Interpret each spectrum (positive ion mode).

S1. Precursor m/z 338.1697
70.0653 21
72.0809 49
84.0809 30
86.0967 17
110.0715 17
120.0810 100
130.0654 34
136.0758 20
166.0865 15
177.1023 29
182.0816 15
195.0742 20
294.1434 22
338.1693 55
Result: Low-mass fragments fit 166.0865 C9H12NO2+, 136.0758 C8H10NO+, 130.0654 C9H8N+, 120.0810 C8H10N+, 110.0715 C5H8N3+, 86.0967 C5H12N+, 84.0809 C5H10N+, 72.0809 C4H10N+, 70.0653 C4H8N+. Commonly read as 136.0758 (tyrosine immonium), 130.0654 (indole methylene), 120.0810 (phenylalanine immonium), though other structures fit. Retention time: 77 s.

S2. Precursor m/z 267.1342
56.0498 17 C3H6N+
58.0655 4 C3H8N+
72.0809 75 C4H10N+
74.0601 95 C3H8NO+
84.0444 4 C4H6NO+
95.0857 4
120.0809 53 C8H10N+
137.0599 100 C8H9O2+
166.0864 39 C9H12NO2+
179.0705 16 C10H11O3+
221.1284 7 C12H17N2O2+
249.1234 5 C13H17N2O3+
250.1440 58
267.1342 21 C13H19N2O4+ (precursor)
Result: [M+H]+ of C13H18N2O4; probably H-Thr-Phe-OH, CC(O)C(N)C(=O)NC(Cc1ccccc1)C(=O)O or a near isomer. Retention time: 95 s.
Chance of each structure for C13H18N2O4 [M+H]+: H-Thr-Phe-OH, CC(O)C(N)C(=O)NC(Cc1ccccc1)C(=O)O: 82% | other: 18%

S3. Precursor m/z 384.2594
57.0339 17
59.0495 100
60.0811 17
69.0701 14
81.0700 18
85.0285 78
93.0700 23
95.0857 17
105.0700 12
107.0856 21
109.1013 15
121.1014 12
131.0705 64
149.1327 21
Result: Tentative formulas, best first: C17H38NO8+ (score 0.82, explains 100%). If C17H38NO8+: peaks explained: 149.1327 C11H17+, 131.0705 C6H11O3+, 121.1014 C9H13+, 109.1013 C8H13+, 107.0856 C8H11+, 105.0700 C8H9+, 95.0857 C7H11+, 93.0700 C7H9+, 85.0285 C4H5O2+, 81.0700 C6H9+, 69.0701 C5H9+, 59.0495 C3H7O+, 57.0339 C3H5O+. Retention time: 160 s.

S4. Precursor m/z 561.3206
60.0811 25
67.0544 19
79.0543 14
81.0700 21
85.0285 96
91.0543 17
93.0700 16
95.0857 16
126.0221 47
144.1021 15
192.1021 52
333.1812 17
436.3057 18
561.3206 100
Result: Tentative formulas, best first: C27H49N2O8S+ (score 0.17, explains 95%). Low-mass fragments fit 144.1021 C7H14NO2+, 95.0857 C7H11+, 93.0700 C7H9+, 91.0543 C7H7+, 85.0285 C4H5O2+, 81.0700 C6H9+, 79.0543 C6H7+, 67.0544 C5H7+, 60.0811 C3H10N+. Commonly read as 91.0543 (benzyl or tropylium), 85.0285 (the acylcarnitine marker), though other structures fit. Retention time: 163 s.

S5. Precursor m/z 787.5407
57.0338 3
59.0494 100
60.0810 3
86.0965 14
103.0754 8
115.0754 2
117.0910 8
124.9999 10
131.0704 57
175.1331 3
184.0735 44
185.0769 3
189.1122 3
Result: Low-mass fragments fit 131.0704 C6H11O3+, 117.0910 C6H13O2+, 103.0754 C5H11O2+, 86.0965 C5H12N+, 59.0494 C3H7O+. Retention time: 183 s.

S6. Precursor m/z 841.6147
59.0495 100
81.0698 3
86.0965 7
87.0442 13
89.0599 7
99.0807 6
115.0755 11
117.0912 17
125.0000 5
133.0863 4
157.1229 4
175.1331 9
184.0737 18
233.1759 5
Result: Low-mass fragments fit 117.0912 C6H13O2+, 115.0755 C6H11O2+, 99.0807 C6H11O+, 89.0599 C4H9O2+, 87.0442 C4H7O2+, 86.0965 C5H12N+, 59.0495 C3H7O+. Retention time: 260 s.

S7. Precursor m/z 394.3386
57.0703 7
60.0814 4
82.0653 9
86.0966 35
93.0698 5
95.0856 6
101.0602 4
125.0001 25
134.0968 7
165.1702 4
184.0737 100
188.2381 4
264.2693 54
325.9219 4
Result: Low-mass fragments fit 134.0968 C9H12N+, 95.0856 C7H11+, 86.0966 C5H12N+, 82.0653 C5H8N+, 57.0703 C4H9+. Retention time: 263 s.

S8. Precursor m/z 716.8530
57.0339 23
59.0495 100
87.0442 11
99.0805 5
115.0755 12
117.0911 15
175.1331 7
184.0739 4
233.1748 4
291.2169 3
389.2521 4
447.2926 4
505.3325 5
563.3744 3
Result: Low-mass fragments fit 117.0911 C6H13O2+, 115.0755 C6H11O2+, 87.0442 C4H7O2+, 59.0495 C3H7O+, 57.0339 C3H5O+. Retention time: 280 s.

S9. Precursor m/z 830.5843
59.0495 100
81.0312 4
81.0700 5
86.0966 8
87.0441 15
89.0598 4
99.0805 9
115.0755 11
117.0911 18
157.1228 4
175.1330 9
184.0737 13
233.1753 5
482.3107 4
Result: Low-mass fragments fit 117.0911 C6H13O2+, 115.0755 C6H11O2+, 99.0805 C6H11O+, 87.0441 C4H7O2+, 86.0966 C5H12N+, 59.0495 C3H7O+. Retention time: 283 s.

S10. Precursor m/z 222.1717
56.0498 21 C3H6N+
70.0652 34 C4H8N+
95.0605 13 C5H7N2+
97.0760 29 C5H9N2+
109.0760 26 C6H9N2+
111.0918 36 C6H11N2+
112.0871 44 C5H10N3+
121.0759 22 C7H9N2+
122.0715 25 C6H8N3+
138.1027 30 C7H12N3+
162.0552 100
164.1188 30 C9H14N3+
179.1295 29 C9H15N4+
222.1711 58 C11H20N5+ (precursor)
Result: Ion C11H20N5+, likely [M+H]+ of C11H19N5; structure open. Retention time: 295 s.

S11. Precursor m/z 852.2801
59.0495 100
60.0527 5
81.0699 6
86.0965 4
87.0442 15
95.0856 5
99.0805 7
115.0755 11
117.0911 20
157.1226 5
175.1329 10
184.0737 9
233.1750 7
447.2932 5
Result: Low-mass fragments fit 117.0911 C6H13O2+, 115.0755 C6H11O2+, 99.0805 C6H11O+, 87.0442 C4H7O2+, 81.0699 C6H9+, 59.0495 C3H7O+. Retention time: 323 s.

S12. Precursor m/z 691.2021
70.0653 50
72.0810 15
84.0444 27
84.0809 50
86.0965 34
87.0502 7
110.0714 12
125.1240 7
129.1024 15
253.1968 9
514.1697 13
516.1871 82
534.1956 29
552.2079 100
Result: Low-mass fragments fit 129.1024 C6H13N2O+, 110.0714 C5H8N3+, 86.0965 C5H12N+, 84.0809 C5H10N+, 84.0444 C4H6NO+, 72.0810 C4H10N+, 70.0653 C4H8N+. Commonly read as 86.0965 (leucine or isoleucine immonium), 84.0809 (lysine or pipecolate immonium), 84.0444 (glutamate or glutamine fragment), though other structures fit. Retention time: 366 s.

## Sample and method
Organism or sample type: Mus musculus
MS platform: Q Exactive
Treatment: Trypanosoma cruzi infection
Material: colon contents
Time: 12 days post infection
Method: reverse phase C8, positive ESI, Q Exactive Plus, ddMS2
Study: Mice GIMap Large-Intestine Positive
